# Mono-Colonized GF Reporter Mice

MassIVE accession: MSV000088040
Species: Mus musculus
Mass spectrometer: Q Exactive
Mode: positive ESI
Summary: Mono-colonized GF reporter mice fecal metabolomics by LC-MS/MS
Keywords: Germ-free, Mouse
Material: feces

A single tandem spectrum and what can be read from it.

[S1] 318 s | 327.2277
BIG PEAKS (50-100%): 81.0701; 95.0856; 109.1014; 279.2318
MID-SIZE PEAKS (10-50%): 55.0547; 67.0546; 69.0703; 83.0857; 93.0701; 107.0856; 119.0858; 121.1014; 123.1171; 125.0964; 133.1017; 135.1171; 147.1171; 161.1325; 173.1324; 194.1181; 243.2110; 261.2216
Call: Ion formula probably C17H31N2O4+. This scan alone may not settle the call. Estimated probability 0.73.
Peak assignments: 194.1181 = C11H16NO2+; 173.1324 = C13H17+; 161.1325 = C12H17+; 147.1171 = C11H15+; 135.1171 = C10H15+; 133.1017 = C10H13+; 125.0964 = C8H13O+; 123.1171 = C9H15+; 121.1014 = C9H13+; 119.0858 = C9H11+; 109.1014 = C8H13+; 107.0856 = C8H11+; 95.0856 = C7H11+; 93.0701 = C7H9+; 83.0857 = C6H11+; 81.0701 = C6H9+; 69.0703 = C5H9+; 67.0546 = C5H7+; 55.0547 = C4H7+
